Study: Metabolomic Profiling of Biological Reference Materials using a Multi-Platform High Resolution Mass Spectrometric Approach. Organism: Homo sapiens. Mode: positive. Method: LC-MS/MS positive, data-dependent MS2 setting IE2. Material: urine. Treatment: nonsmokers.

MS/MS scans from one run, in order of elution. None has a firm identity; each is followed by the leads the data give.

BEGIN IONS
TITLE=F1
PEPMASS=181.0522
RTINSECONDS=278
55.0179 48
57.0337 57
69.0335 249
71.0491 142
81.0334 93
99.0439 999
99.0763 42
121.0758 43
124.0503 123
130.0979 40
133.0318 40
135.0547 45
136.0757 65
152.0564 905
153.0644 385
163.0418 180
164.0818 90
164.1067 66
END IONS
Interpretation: Losses from the precursor: H2O to 163.0418. Small ions: 71.0491 C4H7O+, 57.0337 C3H5O+.

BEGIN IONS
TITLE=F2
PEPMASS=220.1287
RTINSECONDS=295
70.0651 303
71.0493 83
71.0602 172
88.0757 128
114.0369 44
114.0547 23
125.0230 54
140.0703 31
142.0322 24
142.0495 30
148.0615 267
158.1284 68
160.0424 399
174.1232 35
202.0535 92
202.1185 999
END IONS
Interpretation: Assigned ions: 202.1185 C8H16N3O3+, 158.1284 C7H16N3O+, 88.0757 C4H10NO+, 71.0602 C3H7N2+, 71.0493 C4H7O+, 70.0651 C4H8N+. Likely formula C8H17N3O4 ([M+H]+, ion C8H18N3O4+). Likely class: Carboxylic acids and derivatives. Confidence 0.87.

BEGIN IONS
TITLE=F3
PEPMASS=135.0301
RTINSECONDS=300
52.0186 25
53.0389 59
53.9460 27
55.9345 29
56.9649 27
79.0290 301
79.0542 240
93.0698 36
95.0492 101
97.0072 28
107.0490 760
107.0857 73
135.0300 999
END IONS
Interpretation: Small ions: 79.0290 C4H3N2+.

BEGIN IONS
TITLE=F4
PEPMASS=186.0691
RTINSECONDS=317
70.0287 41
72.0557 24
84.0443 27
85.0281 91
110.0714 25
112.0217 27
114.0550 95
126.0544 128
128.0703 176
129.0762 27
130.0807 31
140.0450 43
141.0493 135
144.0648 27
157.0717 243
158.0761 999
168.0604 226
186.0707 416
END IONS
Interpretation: Ion formula C6H9N4O3+; adduct and structure open. What was isolated is the M+1 isotope of that ion.

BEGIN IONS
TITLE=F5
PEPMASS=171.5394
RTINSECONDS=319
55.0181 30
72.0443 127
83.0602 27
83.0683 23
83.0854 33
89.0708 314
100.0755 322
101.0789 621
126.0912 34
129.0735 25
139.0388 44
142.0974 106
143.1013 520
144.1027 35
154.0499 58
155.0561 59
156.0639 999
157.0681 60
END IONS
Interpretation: Unknown.

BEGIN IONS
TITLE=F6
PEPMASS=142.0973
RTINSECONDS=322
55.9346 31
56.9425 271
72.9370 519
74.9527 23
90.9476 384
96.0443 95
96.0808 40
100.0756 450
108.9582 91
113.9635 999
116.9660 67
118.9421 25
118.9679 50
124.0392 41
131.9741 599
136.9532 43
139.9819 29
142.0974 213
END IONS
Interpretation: Ion formula C6H12N3O+; adduct and structure open. Possibly formed in the source. Much of the strong signal is not assigned to this ion.

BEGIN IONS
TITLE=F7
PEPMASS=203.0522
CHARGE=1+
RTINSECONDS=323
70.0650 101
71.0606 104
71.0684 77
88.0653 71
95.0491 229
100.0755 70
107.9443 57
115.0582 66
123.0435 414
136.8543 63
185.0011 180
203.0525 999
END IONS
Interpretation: Unassigned.

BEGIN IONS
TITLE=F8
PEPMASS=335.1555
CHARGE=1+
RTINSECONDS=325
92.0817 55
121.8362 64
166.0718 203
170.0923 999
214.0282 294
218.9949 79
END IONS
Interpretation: Small ions: 170.0923 C7H12N3O2+, 166.0718 C6H8N5O+.

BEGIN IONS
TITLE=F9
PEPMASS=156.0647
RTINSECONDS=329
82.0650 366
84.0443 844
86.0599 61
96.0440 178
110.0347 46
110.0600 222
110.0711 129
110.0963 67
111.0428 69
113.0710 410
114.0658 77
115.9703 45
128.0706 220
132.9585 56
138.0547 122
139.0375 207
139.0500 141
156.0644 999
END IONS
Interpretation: Tentative composition C7H10NO3+. This scan alone may not settle the call. Confidence 0.84.
Possible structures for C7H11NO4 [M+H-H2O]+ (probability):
4-amino-5,6-dioxoheptanoic acid, CC(=O)C(=O)C(N)CCC(=O)O 0.12
not listed 0.88

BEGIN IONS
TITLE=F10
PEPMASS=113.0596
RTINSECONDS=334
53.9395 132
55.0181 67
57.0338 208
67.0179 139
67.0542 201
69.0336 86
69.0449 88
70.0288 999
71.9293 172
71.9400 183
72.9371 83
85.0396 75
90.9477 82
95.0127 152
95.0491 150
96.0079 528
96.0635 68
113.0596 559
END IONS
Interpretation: Peaks explained: 95.0491 C6H7O+, 67.0542 C5H7+, 67.0179 C4H3O+, 57.0338 C3H5O+. Ion formula C6H9O2+; adduct and structure open.

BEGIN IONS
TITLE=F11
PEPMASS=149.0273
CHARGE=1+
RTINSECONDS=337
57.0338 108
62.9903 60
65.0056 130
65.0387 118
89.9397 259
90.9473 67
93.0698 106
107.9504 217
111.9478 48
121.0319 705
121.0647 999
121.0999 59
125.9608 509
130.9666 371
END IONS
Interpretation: Losses from the precursor: CO to 121.0319. Small ions: 57.0338 C3H5O+.

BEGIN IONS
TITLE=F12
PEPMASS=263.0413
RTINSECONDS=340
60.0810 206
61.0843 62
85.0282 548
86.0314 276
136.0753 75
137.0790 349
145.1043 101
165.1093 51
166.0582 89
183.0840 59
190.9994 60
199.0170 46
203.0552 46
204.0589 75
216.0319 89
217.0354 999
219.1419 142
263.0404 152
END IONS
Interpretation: Losses from the precursor: CH2O2 to 217.0354. Small ions: 85.0282 C4H5O2+, 60.0810 C3H10N+. Possible markers: 85.0282 (the acylcarnitine marker).

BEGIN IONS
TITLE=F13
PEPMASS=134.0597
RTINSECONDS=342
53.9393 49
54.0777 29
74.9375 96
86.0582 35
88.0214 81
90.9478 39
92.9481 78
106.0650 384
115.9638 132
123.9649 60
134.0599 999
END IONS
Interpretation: Ion formula C8H8NO+; adduct and structure open.

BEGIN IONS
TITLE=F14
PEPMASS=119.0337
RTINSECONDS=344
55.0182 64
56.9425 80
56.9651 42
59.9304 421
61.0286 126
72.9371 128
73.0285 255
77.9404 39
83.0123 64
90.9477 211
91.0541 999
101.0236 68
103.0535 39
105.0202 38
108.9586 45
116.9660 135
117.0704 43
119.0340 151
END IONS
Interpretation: Assigned ions: 101.0236 C4H5O3+, 73.0285 C3H5O2+, 61.0286 C2H5O2+, 55.0182 C3H3O+. Likely formula C4H6O4 ([M+H]+, ion C4H7O4+). Much of the strong signal is not assigned to this ion.

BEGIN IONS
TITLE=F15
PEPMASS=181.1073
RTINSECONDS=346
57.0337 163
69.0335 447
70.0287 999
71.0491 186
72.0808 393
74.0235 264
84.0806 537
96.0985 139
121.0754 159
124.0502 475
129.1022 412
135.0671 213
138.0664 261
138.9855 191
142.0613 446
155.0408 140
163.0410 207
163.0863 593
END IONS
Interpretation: Small ions: 124.0502 C5H6N3O+, 84.0806 C5H10N+, 70.0287 C3H4NO+. Possible markers: 84.0806 (lysine or pipecolate immonium).

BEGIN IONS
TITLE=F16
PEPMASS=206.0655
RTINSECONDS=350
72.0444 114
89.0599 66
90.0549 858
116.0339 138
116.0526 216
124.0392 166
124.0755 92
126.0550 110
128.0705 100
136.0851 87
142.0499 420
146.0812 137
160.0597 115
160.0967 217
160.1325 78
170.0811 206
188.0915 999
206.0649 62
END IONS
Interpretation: Fragments: 142.0499 C6H8NO3+, 124.0392 C6H6NO2+, 90.0549 C3H8NO2+. Tentative composition C7H12NO6+. Confidence 0.70.

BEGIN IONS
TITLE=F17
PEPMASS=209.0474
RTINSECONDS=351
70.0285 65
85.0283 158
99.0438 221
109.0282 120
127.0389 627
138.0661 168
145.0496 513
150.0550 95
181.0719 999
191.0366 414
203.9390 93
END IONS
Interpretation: Likely formula C7H12O5S ([M+H]+, ion C7H13O5S+). Confidence 0.75.

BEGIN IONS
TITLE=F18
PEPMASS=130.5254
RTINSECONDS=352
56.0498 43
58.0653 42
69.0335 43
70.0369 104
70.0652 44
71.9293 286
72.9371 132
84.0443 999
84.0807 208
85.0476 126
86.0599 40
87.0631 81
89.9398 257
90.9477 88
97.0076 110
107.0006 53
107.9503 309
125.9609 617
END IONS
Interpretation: Not annotated.

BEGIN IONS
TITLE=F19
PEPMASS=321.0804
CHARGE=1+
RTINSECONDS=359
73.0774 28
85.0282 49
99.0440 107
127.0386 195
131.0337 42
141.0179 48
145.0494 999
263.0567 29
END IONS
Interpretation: Peaks explained: 145.0494 C6H9O4+, 141.0179 C6H5O4+, 131.0337 C5H7O4+, 127.0386 C6H7O3+, 99.0440 C5H7O2+, 85.0282 C4H5O2+. Likely formula C12H16O10 ([M+H]+, ion C12H17O10+). Likely class: Organooxygen compounds. Confidence 0.73.

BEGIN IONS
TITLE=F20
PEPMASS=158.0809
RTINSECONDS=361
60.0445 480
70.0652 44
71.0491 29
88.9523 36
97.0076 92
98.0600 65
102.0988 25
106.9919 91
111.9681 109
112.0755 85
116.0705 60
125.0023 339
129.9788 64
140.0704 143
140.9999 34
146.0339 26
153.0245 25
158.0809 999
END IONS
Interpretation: Main product ions: 140.0704 C7H10NO2+, 60.0445 C2H6NO+. Tentative composition C7H12NO3+. Confidence 0.63.

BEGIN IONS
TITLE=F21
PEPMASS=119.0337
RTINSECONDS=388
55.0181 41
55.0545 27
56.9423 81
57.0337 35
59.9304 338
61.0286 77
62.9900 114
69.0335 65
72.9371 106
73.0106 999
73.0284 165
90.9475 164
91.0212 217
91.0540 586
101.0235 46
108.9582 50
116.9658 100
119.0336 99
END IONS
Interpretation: Main product ions: 101.0235 C4H5O3+, 73.0284 C3H5O2+, 61.0286 C2H5O2+, 55.0181 C3H3O+. Likely formula C4H6O4 ([M+H]+, ion C4H7O4+). Much of the strong signal is not assigned to this ion.

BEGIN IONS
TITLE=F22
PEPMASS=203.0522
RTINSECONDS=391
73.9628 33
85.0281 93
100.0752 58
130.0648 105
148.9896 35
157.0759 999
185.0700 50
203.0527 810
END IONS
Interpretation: Small ions: 157.0759 C10H9N2+, 130.0648 C9H8N+.

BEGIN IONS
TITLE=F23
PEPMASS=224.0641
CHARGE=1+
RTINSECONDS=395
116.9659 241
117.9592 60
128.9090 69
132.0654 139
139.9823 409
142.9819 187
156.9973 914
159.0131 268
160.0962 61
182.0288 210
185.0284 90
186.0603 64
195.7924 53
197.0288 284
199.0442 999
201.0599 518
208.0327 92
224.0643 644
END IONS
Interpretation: Small ions: 132.0654 C5H10NO3+.

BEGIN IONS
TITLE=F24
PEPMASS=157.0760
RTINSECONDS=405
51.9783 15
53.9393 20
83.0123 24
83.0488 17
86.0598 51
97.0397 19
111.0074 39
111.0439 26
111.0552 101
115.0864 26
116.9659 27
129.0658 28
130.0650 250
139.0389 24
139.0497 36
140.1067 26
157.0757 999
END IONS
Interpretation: Ion formula C10H9N2+; adduct and structure open. Possibly formed in the source.

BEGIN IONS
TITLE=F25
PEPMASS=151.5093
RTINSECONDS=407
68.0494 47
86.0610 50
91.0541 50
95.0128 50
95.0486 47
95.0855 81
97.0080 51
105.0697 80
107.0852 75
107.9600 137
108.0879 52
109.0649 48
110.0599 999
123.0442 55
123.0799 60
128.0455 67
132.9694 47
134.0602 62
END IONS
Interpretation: Not annotated.
